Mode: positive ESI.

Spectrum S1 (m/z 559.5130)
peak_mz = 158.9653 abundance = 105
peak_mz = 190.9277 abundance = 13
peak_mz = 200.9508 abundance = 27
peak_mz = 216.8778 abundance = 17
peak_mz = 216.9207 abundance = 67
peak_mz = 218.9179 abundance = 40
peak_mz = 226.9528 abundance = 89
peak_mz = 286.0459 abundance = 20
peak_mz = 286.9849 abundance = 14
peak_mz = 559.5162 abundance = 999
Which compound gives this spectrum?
Reads as inorganic or metal-containing ion. RT 9.8 min.

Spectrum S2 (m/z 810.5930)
peak_mz = 146.9835 abundance = 999 ion = C4H4O4P+
peak_mz = 184.0741 abundance = 365
peak_mz = 200.9506 abundance = 423
peak_mz = 226.9514 abundance = 404
peak_mz = 605.5424 abundance = 174
peak_mz = 627.5297 abundance = 379
peak_mz = 628.5330 abundance = 189
peak_mz = 751.5202 abundance = 322
peak_mz = 752.5200 abundance = 155 ion = C42H75NO8P+ (C4H10 lost)
peak_mz = 810.5938 abundance = 256 ion = precursor
Best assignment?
Probably PC 38:4, C46H84NO8P, as [M+H]+. RT 9.9 min.

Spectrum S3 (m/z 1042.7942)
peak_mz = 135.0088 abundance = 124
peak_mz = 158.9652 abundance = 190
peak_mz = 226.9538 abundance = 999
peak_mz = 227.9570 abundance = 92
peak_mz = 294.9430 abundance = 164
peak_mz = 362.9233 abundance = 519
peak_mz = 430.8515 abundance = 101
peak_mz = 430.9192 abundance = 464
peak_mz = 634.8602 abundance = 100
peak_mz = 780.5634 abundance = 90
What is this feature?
Ion formula probably C64H109NNaO8+. Another ion of the same compound would help confirm this. Some main peaks are unassigned, so the spectrum may be mixed. RT 10.0 min.

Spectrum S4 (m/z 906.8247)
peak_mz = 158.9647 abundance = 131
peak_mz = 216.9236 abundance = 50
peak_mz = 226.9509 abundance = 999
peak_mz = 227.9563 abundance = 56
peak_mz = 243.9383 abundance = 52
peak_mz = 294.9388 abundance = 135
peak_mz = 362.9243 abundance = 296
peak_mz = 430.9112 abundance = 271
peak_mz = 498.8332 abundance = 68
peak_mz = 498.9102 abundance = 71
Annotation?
Probably not a sample metabolite as such: salt cluster ion, C13H13O26Na14+. RT 10.0 min.

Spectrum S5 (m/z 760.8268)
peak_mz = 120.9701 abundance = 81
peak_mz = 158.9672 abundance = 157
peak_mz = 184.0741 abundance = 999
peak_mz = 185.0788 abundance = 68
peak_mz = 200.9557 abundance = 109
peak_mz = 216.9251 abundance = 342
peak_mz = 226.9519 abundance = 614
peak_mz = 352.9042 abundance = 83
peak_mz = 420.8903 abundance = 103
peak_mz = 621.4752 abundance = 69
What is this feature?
Probably not a sample metabolite as such: salt cluster ion, C10H10O20ClNa12+. This scan alone may not settle the call. RT 10.1 min.

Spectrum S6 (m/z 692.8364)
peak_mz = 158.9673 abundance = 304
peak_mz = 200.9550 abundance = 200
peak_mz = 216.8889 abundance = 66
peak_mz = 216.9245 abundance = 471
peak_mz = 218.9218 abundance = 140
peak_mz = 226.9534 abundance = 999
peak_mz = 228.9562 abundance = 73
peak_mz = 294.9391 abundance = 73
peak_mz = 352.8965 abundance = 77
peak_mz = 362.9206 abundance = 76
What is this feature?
Reads as inorganic or metal-containing ion. RT 10.1 min.

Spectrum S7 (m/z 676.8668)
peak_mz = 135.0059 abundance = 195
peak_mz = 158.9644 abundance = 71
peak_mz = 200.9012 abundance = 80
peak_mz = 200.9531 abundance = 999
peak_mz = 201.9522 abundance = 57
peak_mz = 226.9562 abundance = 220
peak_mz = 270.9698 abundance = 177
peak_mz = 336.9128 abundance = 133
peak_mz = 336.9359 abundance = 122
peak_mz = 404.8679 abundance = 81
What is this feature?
Reads as inorganic or metal-containing ion. RT 10.2 min.

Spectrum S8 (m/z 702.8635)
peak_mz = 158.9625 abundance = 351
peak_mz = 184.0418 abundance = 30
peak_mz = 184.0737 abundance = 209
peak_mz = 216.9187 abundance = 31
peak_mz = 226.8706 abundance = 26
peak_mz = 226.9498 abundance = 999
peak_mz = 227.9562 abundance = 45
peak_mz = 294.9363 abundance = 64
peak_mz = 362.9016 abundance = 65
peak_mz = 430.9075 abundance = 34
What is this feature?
Probably not a sample metabolite as such: salt cluster ion, C7H14O21P2Na9+. This scan alone may not settle the call. RT 10.2 min.

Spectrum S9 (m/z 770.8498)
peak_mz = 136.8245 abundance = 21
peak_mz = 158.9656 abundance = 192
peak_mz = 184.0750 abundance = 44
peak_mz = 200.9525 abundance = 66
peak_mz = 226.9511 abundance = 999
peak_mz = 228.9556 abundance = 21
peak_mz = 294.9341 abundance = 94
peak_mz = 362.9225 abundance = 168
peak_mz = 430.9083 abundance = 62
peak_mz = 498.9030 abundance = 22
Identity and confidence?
Probably not a sample metabolite as such: salt cluster ion, C11H7O18F6Na10+. RT 10.2 min.

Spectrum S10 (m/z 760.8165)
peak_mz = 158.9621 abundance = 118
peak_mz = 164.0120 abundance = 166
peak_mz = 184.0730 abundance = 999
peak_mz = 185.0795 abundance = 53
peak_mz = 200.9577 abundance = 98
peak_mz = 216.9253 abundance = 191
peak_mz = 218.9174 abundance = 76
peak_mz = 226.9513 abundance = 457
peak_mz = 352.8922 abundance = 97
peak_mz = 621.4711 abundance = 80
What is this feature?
Probably not a sample metabolite as such: salt cluster ion, C10H10O20ClNa12+. This scan alone may not settle the call. RT 10.2 min.

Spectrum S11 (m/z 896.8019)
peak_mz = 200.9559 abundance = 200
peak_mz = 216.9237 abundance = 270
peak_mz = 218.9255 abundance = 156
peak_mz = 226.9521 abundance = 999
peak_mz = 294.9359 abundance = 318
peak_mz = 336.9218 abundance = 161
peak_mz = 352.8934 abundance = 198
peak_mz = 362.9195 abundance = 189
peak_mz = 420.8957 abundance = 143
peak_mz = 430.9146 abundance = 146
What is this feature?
Probably not a sample metabolite as such: salt cluster ion, C12H12O24ClNa14+. This scan alone may not settle the call. RT 10.3 min.

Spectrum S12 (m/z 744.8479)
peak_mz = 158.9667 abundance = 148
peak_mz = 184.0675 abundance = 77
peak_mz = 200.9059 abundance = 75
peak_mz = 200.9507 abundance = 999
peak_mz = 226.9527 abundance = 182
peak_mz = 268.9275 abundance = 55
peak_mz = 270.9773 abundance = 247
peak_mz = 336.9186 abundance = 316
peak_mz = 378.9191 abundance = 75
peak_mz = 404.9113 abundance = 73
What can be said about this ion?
Probably not a sample metabolite as such: salt cluster ion, C9H11N2O22Na9K+. RT 10.4 min.

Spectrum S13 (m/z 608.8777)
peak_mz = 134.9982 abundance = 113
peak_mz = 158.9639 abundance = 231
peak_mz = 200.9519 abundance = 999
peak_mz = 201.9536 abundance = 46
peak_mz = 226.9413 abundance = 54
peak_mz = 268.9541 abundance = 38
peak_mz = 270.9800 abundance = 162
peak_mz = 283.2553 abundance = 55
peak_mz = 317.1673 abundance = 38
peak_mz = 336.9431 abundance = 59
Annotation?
Reads as inorganic or metal-containing ion. RT 10.4 min.

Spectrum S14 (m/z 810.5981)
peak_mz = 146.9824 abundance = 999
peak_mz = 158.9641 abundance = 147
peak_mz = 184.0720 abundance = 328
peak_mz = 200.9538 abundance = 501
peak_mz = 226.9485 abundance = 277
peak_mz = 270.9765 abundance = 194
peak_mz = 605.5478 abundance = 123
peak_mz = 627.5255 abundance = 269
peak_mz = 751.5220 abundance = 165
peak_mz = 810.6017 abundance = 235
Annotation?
The ion is C46H85NO8P+. Some main peaks are unassigned, so the spectrum may be mixed. RT 10.5 min.

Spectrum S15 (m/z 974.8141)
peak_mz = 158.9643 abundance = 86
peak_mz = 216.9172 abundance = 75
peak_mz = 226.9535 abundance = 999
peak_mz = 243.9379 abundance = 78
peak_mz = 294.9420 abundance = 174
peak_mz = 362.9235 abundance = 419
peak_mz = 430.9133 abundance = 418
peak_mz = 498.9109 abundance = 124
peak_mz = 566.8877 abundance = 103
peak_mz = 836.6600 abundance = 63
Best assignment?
Ion formula probably C63H108NO6+. This scan alone may not settle the call. Some main peaks are unassigned, so the spectrum may be mixed. RT 10.5 min.

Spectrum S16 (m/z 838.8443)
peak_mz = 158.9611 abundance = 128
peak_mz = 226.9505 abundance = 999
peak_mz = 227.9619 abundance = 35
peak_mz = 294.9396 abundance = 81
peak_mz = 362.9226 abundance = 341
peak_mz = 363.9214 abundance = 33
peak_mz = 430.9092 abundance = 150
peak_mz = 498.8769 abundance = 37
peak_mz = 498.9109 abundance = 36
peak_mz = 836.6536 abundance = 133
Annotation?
Probably not a sample metabolite as such: salt cluster ion, C12H8O20F6Na11+. RT 10.5 min.

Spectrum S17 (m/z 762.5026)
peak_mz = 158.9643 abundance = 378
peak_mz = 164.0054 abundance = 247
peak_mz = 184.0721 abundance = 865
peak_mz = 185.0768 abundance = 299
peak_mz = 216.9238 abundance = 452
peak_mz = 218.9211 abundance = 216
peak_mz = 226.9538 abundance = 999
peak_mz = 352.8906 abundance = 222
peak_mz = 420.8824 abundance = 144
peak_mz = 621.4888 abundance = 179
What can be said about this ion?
Ion formula probably C41H74NNaO8P+. This scan alone may not settle the call. Some main peaks are unassigned, so the spectrum may be mixed. RT 10.5 min.

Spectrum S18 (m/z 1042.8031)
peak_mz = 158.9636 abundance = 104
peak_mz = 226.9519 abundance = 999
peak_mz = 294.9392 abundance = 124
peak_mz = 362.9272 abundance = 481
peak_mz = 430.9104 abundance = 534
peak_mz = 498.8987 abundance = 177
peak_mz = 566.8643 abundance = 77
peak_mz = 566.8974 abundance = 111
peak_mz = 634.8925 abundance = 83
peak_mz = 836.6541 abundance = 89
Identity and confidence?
Probably not a sample metabolite as such: salt cluster ion, C15H13O28F3Na15+. RT 10.5 min.

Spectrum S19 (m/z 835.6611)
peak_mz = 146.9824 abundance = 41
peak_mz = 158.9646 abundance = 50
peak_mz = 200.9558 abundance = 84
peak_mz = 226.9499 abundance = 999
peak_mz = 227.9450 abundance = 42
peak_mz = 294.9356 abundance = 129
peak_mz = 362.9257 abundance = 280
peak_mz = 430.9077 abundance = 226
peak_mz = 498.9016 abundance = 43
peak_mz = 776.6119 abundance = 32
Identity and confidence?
Ion formula probably C47H93N2NaO6P+. This scan alone may not settle the call. RT 10.6 min.

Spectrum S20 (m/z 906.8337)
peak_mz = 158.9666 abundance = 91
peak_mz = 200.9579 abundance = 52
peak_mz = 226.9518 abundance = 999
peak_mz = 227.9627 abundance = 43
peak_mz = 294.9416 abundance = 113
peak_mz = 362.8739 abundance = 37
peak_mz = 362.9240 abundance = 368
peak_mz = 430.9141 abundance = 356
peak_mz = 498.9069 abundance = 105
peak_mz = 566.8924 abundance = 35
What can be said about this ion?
Probably not a sample metabolite as such: salt cluster ion, C13H9O22F6Na12+. This scan alone may not settle the call. RT 10.6 min.

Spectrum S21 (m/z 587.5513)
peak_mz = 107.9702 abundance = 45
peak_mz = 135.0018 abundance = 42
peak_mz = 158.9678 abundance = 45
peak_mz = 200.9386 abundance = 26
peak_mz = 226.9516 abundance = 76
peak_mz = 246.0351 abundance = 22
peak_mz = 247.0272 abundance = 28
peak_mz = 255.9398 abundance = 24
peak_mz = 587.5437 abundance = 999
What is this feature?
Reads as inorganic or metal-containing ion. This scan alone may not settle the call. RT 10.6 min.

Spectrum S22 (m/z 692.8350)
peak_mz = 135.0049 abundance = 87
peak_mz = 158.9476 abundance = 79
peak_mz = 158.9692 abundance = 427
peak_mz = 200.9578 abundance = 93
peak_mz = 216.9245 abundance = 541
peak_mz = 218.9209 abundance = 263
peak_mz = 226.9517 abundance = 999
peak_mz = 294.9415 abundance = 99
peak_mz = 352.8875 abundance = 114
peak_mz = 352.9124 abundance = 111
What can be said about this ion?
Reads as inorganic or metal-containing ion. RT 10.6 min.

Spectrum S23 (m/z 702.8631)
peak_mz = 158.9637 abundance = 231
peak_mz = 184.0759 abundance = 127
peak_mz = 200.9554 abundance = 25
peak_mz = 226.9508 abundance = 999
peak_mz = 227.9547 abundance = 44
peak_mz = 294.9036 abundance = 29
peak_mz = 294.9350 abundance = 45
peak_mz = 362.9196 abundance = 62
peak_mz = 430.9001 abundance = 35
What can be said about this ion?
Probably not a sample metabolite as such: salt cluster ion, C7H14O21P2Na9+. This scan alone may not settle the call. RT 10.7 min.

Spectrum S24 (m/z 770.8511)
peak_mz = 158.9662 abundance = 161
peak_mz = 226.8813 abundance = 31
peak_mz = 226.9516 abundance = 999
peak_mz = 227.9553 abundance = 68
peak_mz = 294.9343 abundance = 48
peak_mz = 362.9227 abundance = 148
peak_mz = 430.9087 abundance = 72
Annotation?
Probably not a sample metabolite as such: salt cluster ion, C11H7O18F6Na10+. RT 10.7 min.

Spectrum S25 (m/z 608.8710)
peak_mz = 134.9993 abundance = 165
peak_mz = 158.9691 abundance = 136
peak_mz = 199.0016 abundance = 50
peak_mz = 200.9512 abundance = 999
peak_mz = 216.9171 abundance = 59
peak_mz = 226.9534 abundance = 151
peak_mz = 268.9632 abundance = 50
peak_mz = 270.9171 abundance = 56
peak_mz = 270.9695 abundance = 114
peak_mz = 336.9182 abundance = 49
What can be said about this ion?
Reads as inorganic or metal-containing ion. RT 10.8 min.

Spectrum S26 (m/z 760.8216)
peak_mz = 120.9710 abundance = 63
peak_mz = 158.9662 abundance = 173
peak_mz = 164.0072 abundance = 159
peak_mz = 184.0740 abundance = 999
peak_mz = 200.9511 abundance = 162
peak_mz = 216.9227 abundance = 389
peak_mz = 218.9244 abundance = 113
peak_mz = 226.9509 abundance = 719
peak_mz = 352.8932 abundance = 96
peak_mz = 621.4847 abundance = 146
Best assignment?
Probably not a sample metabolite as such: salt cluster ion, C10H10O20ClNa12+. This scan alone may not settle the call. RT 10.8 min.

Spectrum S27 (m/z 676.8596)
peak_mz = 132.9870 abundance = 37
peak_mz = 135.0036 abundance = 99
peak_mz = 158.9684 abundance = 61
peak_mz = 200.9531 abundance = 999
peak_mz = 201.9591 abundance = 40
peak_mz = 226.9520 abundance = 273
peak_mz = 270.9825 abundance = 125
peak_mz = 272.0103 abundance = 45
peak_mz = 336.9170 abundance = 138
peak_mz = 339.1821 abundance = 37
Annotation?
Reads as inorganic or metal-containing ion. RT 10.8 min.

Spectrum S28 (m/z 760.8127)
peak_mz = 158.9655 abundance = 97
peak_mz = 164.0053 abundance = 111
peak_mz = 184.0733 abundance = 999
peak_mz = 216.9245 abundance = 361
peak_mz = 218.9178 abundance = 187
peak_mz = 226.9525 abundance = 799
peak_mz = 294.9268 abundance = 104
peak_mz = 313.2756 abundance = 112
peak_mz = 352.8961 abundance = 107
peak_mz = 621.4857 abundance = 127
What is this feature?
Probably not a sample metabolite as such: salt cluster ion, C10H10O20ClNa12+. RT 10.8 min.

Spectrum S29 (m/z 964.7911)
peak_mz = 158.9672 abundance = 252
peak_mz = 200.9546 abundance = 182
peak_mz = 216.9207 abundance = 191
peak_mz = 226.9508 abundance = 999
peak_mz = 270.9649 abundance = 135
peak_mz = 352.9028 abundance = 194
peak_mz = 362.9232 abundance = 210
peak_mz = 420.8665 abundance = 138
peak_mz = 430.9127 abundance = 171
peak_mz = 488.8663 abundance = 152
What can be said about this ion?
Probably not a sample metabolite as such: salt cluster ion, C13H13O26ClNa15+. This scan alone may not settle the call. RT 10.8 min.

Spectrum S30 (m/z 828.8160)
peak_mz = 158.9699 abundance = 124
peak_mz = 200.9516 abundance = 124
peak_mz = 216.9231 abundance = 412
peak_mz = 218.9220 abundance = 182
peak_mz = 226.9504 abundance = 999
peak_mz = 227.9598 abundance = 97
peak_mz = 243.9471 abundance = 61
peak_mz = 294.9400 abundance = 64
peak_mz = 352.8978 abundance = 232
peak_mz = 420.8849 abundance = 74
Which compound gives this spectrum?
Probably not a sample metabolite as such: salt cluster ion, C11H11O22ClNa13+. RT 10.8 min.

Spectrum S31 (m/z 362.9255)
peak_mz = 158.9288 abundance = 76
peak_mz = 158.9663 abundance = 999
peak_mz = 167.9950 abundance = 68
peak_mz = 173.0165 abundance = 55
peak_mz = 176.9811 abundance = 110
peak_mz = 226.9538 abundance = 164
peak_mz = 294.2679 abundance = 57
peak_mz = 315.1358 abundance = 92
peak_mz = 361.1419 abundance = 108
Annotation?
Reads as inorganic or metal-containing ion. RT 10.9 min.

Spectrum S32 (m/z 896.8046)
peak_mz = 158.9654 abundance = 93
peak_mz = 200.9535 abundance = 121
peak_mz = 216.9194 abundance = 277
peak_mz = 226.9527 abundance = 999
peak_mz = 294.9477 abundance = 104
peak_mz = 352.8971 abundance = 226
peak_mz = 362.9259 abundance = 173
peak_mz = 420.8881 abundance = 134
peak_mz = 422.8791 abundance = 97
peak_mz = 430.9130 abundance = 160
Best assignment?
Probably not a sample metabolite as such: salt cluster ion, C11H13N2O26Na10K2+. RT 10.9 min.

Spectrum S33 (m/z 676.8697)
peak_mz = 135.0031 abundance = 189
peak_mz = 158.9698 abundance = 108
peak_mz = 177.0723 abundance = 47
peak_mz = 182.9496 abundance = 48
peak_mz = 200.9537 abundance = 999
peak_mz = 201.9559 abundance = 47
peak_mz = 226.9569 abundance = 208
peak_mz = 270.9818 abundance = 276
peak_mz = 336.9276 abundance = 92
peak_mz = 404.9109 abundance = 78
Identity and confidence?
Reads as inorganic or metal-containing ion. RT 11.0 min.

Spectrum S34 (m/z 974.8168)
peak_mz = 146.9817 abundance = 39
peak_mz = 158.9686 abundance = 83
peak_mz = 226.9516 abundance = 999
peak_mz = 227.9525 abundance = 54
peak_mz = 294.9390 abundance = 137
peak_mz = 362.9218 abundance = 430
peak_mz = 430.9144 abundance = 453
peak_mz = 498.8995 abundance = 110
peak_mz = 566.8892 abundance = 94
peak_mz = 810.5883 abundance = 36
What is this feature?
Probably not a sample metabolite as such: salt cluster ion, C14H14O28Na15+. RT 11.0 min.

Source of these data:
Source given for the study: animalia
MS platform: maXis
Preparation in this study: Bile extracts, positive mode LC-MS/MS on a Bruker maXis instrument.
Method: positive mode LC-MS/MS, maXis
Material: bile
Dataset: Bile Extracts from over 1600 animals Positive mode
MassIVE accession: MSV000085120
